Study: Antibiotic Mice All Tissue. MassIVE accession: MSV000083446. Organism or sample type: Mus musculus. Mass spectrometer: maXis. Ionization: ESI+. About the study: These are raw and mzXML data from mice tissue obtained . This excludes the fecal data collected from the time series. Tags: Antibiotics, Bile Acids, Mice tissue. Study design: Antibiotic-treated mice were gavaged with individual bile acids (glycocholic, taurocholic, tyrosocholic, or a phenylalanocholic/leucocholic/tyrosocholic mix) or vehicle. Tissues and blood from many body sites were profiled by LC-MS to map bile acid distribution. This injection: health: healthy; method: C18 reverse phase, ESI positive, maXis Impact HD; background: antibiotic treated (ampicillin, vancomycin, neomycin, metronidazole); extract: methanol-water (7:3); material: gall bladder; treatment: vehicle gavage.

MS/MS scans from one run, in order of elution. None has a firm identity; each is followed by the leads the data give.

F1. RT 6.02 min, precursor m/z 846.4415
strong (>30%): 119.0855 [C9H11+] 135.0811 281.1411 [C18H19NO2+•] 415.2128
medium (5-30%): 107.0809 129.0560 147.0668 281.0977 282.1383 296.1330 [C11H22NO8+] 416.2154 417.2180 437.2037 [C22H31NO8+•] 438.1931 [C18H32NO11+]
weak (<5%): 329.2601 414.9228 416.1709 [C22H26NO7+] 432.2391
ID: Tentative composition C48H64NO12+. Another ion of the same compound would help confirm this. (p = 0.70)

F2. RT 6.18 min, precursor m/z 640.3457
strong (>30%): 188.0910 [C8H14NO4+] 337.2749
medium (5-30%): 97.0652 [C6H9O+] 106.0671 109.0988 122.0603 [C7H8NO+] 142.0699 152.0673 165.0893 [C10H13O2+] 170.0825 206.0967 [C15H12N+] 220.0325 294.0627 338.2775 391.9952 481.2357 [C18H42O12P+ (loss of C11H13N)] 518.0178 556.3084
ID: Tentatively CCCCCC=CCC=CCCCCCCCC(=O)OCC(O)COP(=O)(O)OCCNCC1(O)OCC(O)C(O)C1O or a related isomer (C29H54NO12P, [M+H]+). (p = 0.51).
Structure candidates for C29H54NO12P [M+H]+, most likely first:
CCCCCC=CCC=CCCCCCCCC(=O)OCC(O)COP(=O)(O)OCCNCC1(O)OCC(O)C(O)C1O (44%)
CCCCCC=CCC=CCCCCCCCC(=O)OC(CO)COP(=O)(O)OCCNCC1(O)OCC(O)C(O)C1O (27%)
Hexosyl LPE 18:2, CCCCCC=CCC=CCCCCCCCC(=O)OC(CO)COP(=O)(O)OCCNC1OC(CO)C(O)C(O)C1O (6%)
something else (23%)

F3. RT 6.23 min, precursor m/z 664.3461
strong (>30%): 152.0704 [C8H10NO2+] 188.0910 [C8H14NO4+] 361.2726 [C23H37O3+] 622.0246
medium (5-30%): 122.0608 124.0739 135.1165 [C10H15+] 140.0694 [C7H10NO2+] 203.1772 [C15H23+] 206.1038 220.0376 276.0657 [C17H10NO3+] 294.0751 [C17H12NO4+] 362.2801 562.2928 563.2920 580.3005 [C30H47NO8P+ (loss of CH8O4)] 581.3066 [C27H50O11P+ (loss of C4H5NO)]
ID: Ion C31H55NO12P+, likely [M+H]+ of C31H54NO12P; structure open. (p = 0.78).
Structure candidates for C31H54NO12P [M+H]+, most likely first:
CCCCCC=CCC=CCC=CCC=CCCCC(=O)OC(CO)COP(=O)(O)OCCNCC1(O)OCC(O)C(O)C1O (in silico) (13%)
CCCCCC=CCC=CCC=CCC=CCCCC(=O)OCC(O)COP(=O)(O)OCCNCC1(O)OCC(O)C(O)C1O (in silico) (6%)
something else (81%)

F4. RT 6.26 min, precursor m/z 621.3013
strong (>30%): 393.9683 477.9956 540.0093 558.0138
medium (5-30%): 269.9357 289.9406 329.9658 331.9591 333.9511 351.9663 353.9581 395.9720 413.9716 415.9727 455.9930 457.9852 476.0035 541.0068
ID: Composition C29H50O12P+; not identified further. A better scan would help confirm this. Much of the strong signal is not assigned to this ion.

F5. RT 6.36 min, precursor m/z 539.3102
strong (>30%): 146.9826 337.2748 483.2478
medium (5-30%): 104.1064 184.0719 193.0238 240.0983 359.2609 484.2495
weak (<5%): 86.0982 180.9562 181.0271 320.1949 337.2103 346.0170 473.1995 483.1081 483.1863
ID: Mass differences fit C4H8 to 483.2478. By mass alone: 104.1064 C5H14NO+. No confident formula. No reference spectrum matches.

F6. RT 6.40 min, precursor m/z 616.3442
strong (>30%): 188.0903 [C8H14NO4+] 313.2704 [C19H37O3+]
medium (5-30%): 109.1035 122.0622 124.0737 140.0457 [C3H11NO3P+] 140.0720 152.0685 170.0844 184.0729 [C5H15NO4P+] 189.0876 206.1021 [C8H16NO5+] 220.0377 294.0742 314.2748 514.2980 [C26H44NO9+ (loss of CH11O3P)] 532.3038 [C26H47NO8P+ (loss of CH8O4)] 580.3218 [C27H51NO10P+ (loss of 2 H2O)]
ID: Ion C27H55NO12P+, likely [M+H]+ of C27H54NO12P; structure open. (p = 0.88).
Structure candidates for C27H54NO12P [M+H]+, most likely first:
CCCCCCCCCCCCCCCC(=O)OCC(O)COP(=O)(O)OCCNCC1(O)OCC(O)C(O)C1O (41%)
CCCCCCCCCCCCCCCC(=O)OC(CO)COP(=O)(O)OCCNCC1(O)OCC(O)C(O)C1O (13%)
something else (46%)

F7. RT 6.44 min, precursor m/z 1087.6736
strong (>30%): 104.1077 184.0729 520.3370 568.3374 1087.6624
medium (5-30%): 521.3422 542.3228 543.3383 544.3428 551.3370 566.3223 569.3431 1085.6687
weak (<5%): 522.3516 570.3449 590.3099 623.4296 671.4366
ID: Composition C56H101N2O14P2+; not identified further. A better scan would help confirm this. Much of the strong signal is not assigned to this ion.

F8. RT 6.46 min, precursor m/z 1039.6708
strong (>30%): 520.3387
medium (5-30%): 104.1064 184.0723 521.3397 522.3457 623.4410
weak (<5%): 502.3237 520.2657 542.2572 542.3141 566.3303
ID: Tentative composition C52H101N2O14P2+. Much of the strong signal is not assigned to this ion.

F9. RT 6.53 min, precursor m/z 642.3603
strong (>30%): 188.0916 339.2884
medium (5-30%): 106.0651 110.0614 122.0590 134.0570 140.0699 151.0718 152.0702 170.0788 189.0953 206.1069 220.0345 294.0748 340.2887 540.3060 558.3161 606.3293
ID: By mass alone: 106.0651 C7H8N+. No confident formula. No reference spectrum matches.

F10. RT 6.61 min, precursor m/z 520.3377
strong (>30%): 184.0726 [C5H15NO4P+]
medium (5-30%): 104.1074 [C5H14NO+] 184.0459 433.2344 [C21H38O7P+ (loss of C5H13N)]
weak (<5%): 86.0976 103.0424 146.9779 219.2007 246.0733 [C6H17NO7P+] 257.9962 307.9701 313.2710 [C19H37O3+] 337.2834
ID: Probably LPC 18:2, C26H50NO7P, as [M+H]+. (p = 0.76)

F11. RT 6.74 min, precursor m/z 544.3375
strong (>30%): 104.1059 [C5H14NO+] 146.9818 [C2H5NaO4P+] 184.0705 339.2828 485.2683
medium (5-30%): 86.0978 97.0984 110.0722 121.1028 135.1159 [C10H15+] 163.0164 175.1477 [C13H19+] 185.0760 240.1005 283.2463 339.2426 340.2905 486.2512
ID: Tentative composition C26H52NNaO7P+. Class: Glycerophospholipids. (p = 0.81)

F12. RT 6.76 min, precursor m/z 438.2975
strong (>30%): 266.2835 [C18H36N+ (loss of C3H9O6P)] 267.2858
medium (5-30%): 98.9832 [H4O4P+] 119.0876 150.9672 158.9272 174.9765 184.0684 184.1266 208.1284 249.0783 284.2486 284.2874 364.2513 426.7798
ID: Tentatively the lipid LPE O-16:1 (C21H44NO6P, [M+H]+). A better scan would help confirm this. (p = 0.55)

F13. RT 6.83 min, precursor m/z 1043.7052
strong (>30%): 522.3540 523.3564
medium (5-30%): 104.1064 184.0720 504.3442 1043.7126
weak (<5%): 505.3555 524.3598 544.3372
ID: Composition C52H105N2O14P2+; not identified further. Much of the strong signal is not assigned to this ion.

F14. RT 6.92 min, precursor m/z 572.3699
strong (>30%): 184.0726 [C5H15NO4P+]
medium (5-30%): 104.1049 185.0761
weak (<5%): 86.0971 105.0699 105.1071 147.1219 155.0403 184.0390 [C11H6NO2+] 318.9565 390.3017 572.3643 [precursor]
ID: Tentatively the lipid LPC 22:4 (C30H54NO7P, [M+H]+). (p = 0.51)

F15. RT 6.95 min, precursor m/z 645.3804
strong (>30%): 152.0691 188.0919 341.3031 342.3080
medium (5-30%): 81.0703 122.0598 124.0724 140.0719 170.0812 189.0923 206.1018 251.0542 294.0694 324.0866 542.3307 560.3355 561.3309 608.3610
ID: By mass alone: 170.0812 C8H12NO3+, 81.0703 C6H9+. No confident formula. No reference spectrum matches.

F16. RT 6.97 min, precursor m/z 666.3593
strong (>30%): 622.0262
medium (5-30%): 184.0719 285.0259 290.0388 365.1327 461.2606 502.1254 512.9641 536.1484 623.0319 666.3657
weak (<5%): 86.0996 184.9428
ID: Tentative composition C29H58NNaO12P+. A better scan would help confirm this. Much of the strong signal is not assigned to this ion.

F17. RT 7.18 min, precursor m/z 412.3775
strong (>30%): 255.2300 [C16H31O2+ (loss of C9H19NO)] 312.2882 [C19H38NO2+ (loss of C6H12O)]
medium (5-30%): 84.9611 85.0663 161.0619 163.0155 193.9209 207.9325 211.2028 256.2340 272.2590 [C16H34NO2+ (loss of C9H16O)] 313.2675 331.2179 340.9696 341.1800 412.3781 [precursor]
ID: Ion C25H50NO3+, likely [M+H]+ of C25H49NO3; structure open. A better scan would help confirm this. (p = 0.84).
Structure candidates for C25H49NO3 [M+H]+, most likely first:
CCCCCCCCCCCCCC(=O)OCCN1C(C)(C)CC(O)CC1(C)C (in silico) (16%)
something else (84%)

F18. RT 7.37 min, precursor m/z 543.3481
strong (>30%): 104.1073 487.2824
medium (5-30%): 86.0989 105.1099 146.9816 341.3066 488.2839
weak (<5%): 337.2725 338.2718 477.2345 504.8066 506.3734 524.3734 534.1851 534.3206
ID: Mass differences fit C4H8 to 487.2824. By mass alone: 104.1073 C5H14NO+. No confident formula. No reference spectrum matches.

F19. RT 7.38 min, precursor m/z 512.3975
strong (>30%): 255.2366 312.2904 [C19H38NO2+]
medium (5-30%): 102.0728 102.0921 123.1170 [C9H15+] 197.1366 241.1483 256.2434 312.2274 313.2976 338.3039 [C21H40NO2+ (loss of C8H14O4)] 512.4023
weak (<5%): 81.0725 171.0738 177.1668 202.8818 257.2414 441.2041
ID: Tentative composition C29H54NO6+. A better scan would help confirm this. (p = 0.50)

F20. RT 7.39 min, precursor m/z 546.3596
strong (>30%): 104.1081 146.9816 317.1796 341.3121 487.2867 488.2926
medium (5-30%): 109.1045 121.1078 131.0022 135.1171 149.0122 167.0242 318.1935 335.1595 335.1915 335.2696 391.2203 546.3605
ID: Mass differences fit C3H9N to 487.2867. By mass alone: 135.1171 C10H15+. No confident formula. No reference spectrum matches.

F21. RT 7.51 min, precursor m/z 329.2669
strong (>30%): 93.0689 [C7H9+] 95.0854 [C7H11+] 97.0662 97.0990 107.0856 [C8H11+] 109.0991 121.1013 [C9H13+] 135.1168 [C10H15+ (loss of C9H22O4)]
medium (5-30%): 77.0393 [C6H5+] 79.0528 [C6H7+] 81.0699 [C6H9+] 83.0503 108.0902 111.0766 122.1075 149.1334 163.1475 [C12H19+ (loss of C7H18O4)] 219.2081
ID: Tentative composition C19H37O4+. The call may need more than this one scan. (p = 0.59)

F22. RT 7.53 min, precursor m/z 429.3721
strong (>30%): 165.0894 [C10H13O2+]
medium (5-30%): 81.0623 83.0448 122.0681 137.0647 137.0950 [C9H13O+] 138.0988 148.9695 157.0165 166.0969 166.9813 205.1247 268.0199 327.1571
weak (<5%): 127.0042 135.0825 208.9318 240.0960
ID: Tentative composition C29H49O2+. A better scan would help confirm this. (p = 0.77)

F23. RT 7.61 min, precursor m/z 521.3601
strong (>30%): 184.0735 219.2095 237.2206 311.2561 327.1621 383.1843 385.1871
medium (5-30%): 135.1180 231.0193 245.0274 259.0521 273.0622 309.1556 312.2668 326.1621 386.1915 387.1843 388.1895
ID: No confident formula. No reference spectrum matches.

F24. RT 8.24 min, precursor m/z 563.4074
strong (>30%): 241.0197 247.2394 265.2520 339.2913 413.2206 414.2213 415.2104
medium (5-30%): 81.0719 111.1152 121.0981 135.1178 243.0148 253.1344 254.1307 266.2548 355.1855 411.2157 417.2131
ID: Tentative composition C37H55O4+. Much of the strong signal is not assigned to this ion.

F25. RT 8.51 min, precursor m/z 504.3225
strong (>30%): 319.1094 [C17H20O4P+ (loss of C12H27N)] 375.1714 [C21H28O4P+ (loss of C8H19N)]
medium (5-30%): 263.0548 320.1148 370.1927 375.1336 376.1770 431.2334 [C25H36O4P+ (loss of C4H11N)]
ID: [M+NH4]+ of C29H43O4P; best candidate, uncertain: CC(C)(C)c1cc2c(c(C(C)(C)C)c1)OP(=O)(O)Oc1c(cc(C(C)(C)C)cc1C(C)(C)C)C2. (p = 0.58).
Structure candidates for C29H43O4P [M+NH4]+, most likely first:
CC(C)(C)c1cc2c(c(C(C)(C)C)c1)OP(=O)(O)Oc1c(cc(C(C)(C)C)cc1C(C)(C)C)C2 (58%)
something else (42%)
